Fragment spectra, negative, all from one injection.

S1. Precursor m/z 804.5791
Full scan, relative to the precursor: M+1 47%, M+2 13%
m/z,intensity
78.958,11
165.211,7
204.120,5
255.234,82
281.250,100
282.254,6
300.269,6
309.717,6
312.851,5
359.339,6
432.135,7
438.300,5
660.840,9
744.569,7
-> Probably PC 34:1, C42H82NO8P, as [M+HCOO]-. tR 564 s. Energy setting: 30.
Peak formulas, by exact mass: 255.234 C16H31O2-; 281.250 C18H33O2-; 438.300 C21H45NO6P-

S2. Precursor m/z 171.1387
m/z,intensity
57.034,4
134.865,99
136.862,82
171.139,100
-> Tentative composition C10H19O2-. Much of the strong signal is not assigned to this ion. The spectrum may be mixed. tR 568 s. Energy setting: 30.

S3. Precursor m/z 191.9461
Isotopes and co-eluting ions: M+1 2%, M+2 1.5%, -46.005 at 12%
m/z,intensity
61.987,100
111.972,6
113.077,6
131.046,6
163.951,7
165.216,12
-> Likely inorganic or metal-containing ion. tR 567 s. Energy setting: 30.

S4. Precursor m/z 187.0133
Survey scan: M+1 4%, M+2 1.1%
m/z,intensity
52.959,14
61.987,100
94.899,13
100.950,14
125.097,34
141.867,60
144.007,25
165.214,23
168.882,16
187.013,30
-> Likely inorganic or metal-containing ion. tR 564 s. Energy setting: 30.

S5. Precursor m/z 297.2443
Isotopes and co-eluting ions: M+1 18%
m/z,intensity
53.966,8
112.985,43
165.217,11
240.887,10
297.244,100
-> Tentative composition C18H33O3-. tR 568 s. Energy setting: 30.

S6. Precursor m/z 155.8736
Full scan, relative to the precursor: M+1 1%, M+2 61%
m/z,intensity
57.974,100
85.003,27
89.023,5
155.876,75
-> Likely inorganic or metal-containing ion. tR 568 s. Energy setting: 30.

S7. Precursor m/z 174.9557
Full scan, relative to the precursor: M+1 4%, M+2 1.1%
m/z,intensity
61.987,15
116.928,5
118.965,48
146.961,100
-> Likely inorganic or metal-containing ion. tR 566 s. Energy setting: 30.

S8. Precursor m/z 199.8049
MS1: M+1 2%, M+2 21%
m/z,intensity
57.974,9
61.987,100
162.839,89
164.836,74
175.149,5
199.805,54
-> Likely inorganic or metal-containing ion. tR 566 s. Energy setting: 30.

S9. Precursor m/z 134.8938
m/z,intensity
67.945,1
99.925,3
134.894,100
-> Likely inorganic or metal-containing ion. A better scan would help confirm this. tR 565 s. Energy setting: 30.

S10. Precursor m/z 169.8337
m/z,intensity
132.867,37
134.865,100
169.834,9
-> Likely inorganic or metal-containing ion. tR 570 s. Energy setting: 30.

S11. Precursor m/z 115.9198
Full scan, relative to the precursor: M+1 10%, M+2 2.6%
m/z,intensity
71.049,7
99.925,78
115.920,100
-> Likely inorganic or metal-containing ion. tR 567 s. Energy setting: 30.

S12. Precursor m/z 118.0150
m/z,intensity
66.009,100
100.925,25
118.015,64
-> Composition C3H4NO4-; not identified further. A better scan would help confirm this. The spectrum may be mixed. tR 567 s. Energy setting: 30.

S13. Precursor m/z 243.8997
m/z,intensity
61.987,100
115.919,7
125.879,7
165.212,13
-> Likely inorganic or metal-containing ion. tR 564 s. Energy setting: 30.

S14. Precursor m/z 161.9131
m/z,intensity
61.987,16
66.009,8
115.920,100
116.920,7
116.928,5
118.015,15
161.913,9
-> Likely inorganic or metal-containing ion. tR 568 s. Energy setting: 30.

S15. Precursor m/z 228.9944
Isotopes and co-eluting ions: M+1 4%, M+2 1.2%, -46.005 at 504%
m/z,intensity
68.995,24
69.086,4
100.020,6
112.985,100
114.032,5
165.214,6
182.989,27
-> Composition C4H3F6O4-; not identified further. This ion alone may not settle the call. tR 566 s. Energy setting: 30.

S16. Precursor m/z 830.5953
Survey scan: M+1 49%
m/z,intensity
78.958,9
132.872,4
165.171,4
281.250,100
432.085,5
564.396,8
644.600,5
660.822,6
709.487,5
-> Ion C45H85NO10P-, likely [M+HCOO]- of C44H84NO8P; structure open. Likely class: Glycerophospholipids. A better scan would help confirm this. tR 565 s. Energy setting: 30.
Peak formulas, by exact mass: 281.250 C18H33O2-; 644.600 C42H78NO3-

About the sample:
Organism: Homo sapiens
Mass spectrometer: Thermo Q Exactive Orbitrap
Treatment: normoxia (control)
Time: 24 h
Strain: 5637 bladder cancer cell line
Method: negative mode, reversed phase
Material: cultured cells
Sample: sample source: 5637 cells
Study: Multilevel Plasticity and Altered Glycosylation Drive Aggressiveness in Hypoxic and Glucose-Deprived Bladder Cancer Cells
